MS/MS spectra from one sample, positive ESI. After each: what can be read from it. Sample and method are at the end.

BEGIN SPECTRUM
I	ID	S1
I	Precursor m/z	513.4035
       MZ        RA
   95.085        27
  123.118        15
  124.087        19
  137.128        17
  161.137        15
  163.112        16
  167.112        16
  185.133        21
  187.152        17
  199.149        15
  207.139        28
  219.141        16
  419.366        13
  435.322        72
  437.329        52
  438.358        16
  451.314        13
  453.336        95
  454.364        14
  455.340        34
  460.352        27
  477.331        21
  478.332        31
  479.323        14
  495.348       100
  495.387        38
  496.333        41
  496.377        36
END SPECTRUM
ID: Neutral losses: NH3 to 496.377. Observed at 562 s.

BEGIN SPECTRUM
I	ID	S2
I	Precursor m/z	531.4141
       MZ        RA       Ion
   88.078        32
  161.135        24
  167.141        23
  175.147        32 C13H19+
  177.164        22
  189.128        27 C13H17O+
  190.166        32
  207.171        24 C9H23N2O3+
  215.138        22 C10H19N2O3+
  217.159        43 C15H21O+
  319.227        76 C20H31O3+
  407.326        29
  437.336        63
  453.326        51
  454.346        49
  455.364        60 C29H47N2O2+ (C3H8O2 lost)
  471.348        53 C30H47O4+ (C2H8N2 lost)
  477.392        23 C30H53O4+ (C2H2N2 lost)
  479.342        30
  495.334        25
  496.364        50
  497.367        54 C31H49N2O3+ (CH6O lost)
  513.326        36
  513.359        66
  514.362        80
  515.336        95
  515.368       100
  531.410        86 C32H55N2O4+ (precursor)
END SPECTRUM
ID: The ion is C32H55N2O4+. This ion alone may not settle the call. Confidence 0.97. Observed at 562 s.

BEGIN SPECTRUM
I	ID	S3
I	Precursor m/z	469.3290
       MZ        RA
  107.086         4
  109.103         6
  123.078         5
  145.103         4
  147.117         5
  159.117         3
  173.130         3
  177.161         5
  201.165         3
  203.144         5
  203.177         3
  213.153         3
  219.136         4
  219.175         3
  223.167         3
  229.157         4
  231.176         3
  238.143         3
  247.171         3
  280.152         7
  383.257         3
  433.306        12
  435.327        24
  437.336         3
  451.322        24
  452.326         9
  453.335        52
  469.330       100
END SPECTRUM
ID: The ion is C30H45O4+. Observed at 563 s.

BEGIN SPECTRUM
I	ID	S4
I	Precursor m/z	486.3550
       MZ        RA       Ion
  107.088         5
  123.113         5
  163.145         5
  177.167         7
  191.176         7
  203.137         5
  203.177         7
  217.156         4 C15H21O+
  219.140         7 C14H19O2+
  223.167         8 C14H23O2+
  233.152        14 C15H21O2+
  234.162         5
  259.170         5 C17H23O2+
  303.225         6
  405.319         4
  423.319        12
  433.309        10 C30H41O2+ (2 H2O + NH3 lost)
  451.318        46 C30H43O3+ (H2O + NH3 lost)
  451.350        18
  452.321        12
  453.348         5
  467.319         7
  467.329         8
  468.321         8
  469.330       100 C30H45O4+ (NH3 lost)
  470.333        12
  471.339         6
  486.354        43 C30H48NO4+ (precursor)
END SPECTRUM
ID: Likely formula C30H44O4 ([M+NH4]+, ion C30H48NO4+). Confidence 0.88. Observed at 566 s.

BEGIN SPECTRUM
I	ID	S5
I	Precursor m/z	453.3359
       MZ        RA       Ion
  109.100         1  C8H13+
  163.111         1 C11H15O+
  175.110         1 C12H15O+
  187.148         1 C14H19+
  189.165         1
  205.158        11 C14H21O+
  206.161         1
  207.173         1 C14H23O+
  215.143         1 C15H19O+
  219.173         1 C15H23O+
  229.158         4 C16H21O+
  231.173         1 C16H23O+
  233.152         9 C15H21O2+
  234.158         1
  247.169         2 C16H23O2+
  249.184         1 C16H25O2+
  417.315         1 C30H41O+ (2 H2O lost)
  435.324         5 C30H43O2+ (H2O lost)
  436.326         1
  437.333         1
  453.336       100 C30H45O3+ (precursor)
END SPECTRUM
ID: The ion is C30H45O3+. This scan alone may not settle the call. Confidence 0.97. Observed at 567 s.

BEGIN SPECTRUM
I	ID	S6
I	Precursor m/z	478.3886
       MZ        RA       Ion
   88.075         7 C4H10NO+
  137.060        38 C8H9O2+
  155.071        69 C8H11O3+
  177.158         7
  191.180        13
  207.173         9 C14H23O+
  217.194         9 C16H25+
  219.210        10 C16H27+
  307.296        16 C21H39O+
  383.327         8 C27H43O+ (C2H9NO3 lost)
  424.363        22
  425.371        42
  426.348         8
  426.373         9
  427.355        18
  429.336         7 C28H45O3+ (CH7NO lost)
  431.353         9 C28H47O3+ (CH5NO lost)
  437.290         7
  442.371        26 C29H48NO2+ (2 H2O lost)
  443.355        69 C29H47O3+ (H2O + NH3 lost)
  443.371        62
  444.384         7
  460.340        23
  460.382        32 C29H50NO3+ (H2O lost)
  461.310        10
  461.362       100 C29H49O4+ (NH3 lost)
  462.367        19
  478.387        34 C29H52NO4+ (precursor)
END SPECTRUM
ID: Tentative composition C29H52NO4+. Confidence 0.84. Observed at 568 s.

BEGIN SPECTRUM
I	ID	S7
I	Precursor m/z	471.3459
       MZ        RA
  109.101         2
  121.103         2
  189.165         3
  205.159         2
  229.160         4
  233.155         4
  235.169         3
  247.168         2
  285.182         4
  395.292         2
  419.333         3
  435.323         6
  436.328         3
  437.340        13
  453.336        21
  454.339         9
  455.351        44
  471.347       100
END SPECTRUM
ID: Likely formula C30H46O4 ([M+H]+, ion C30H47O4+). Observed at 568 s.

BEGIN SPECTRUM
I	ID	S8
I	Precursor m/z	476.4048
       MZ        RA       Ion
  149.133         7
  167.108        24 C10H15O2+
  177.162         7
  187.147         8 C14H19+
  189.162         7
  191.177         8
  205.160         8 C14H21O+
  215.180         9 C16H23+
  219.172         9 C15H23O+
  233.189         8 C16H25O+
  247.206        11 C17H27O+
  297.253         7
  399.322         7 C27H43O2+ (C3H11NO lost)
  405.351        14 C30H45+ (H9NO3 lost)
  413.333         7
  422.355         7
  423.360        63 C30H47O+ (2 H2O + NH3 lost)
  424.367        16
  439.353        13
  440.357        26
  441.370       100 C30H49O2+ (H2O + NH3 lost)
  442.374        19
  457.370        14
  458.370        32
  459.348        52
  459.383        74 C30H51O3+ (NH3 lost)
  460.355         7
  460.387        11
END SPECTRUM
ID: Likely formula C30H50O3 ([M+NH4]+, ion C30H54NO3+). This scan alone may not settle the call. Confidence 0.74. Observed at 568 s.

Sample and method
Organism or sample type: Euphorbia fiherenensis
MS platform: Maxis II q-TOF
Preparation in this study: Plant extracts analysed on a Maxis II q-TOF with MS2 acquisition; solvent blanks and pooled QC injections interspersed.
Study: Various plant parts
Keywords: Euphorbia, LC-MS
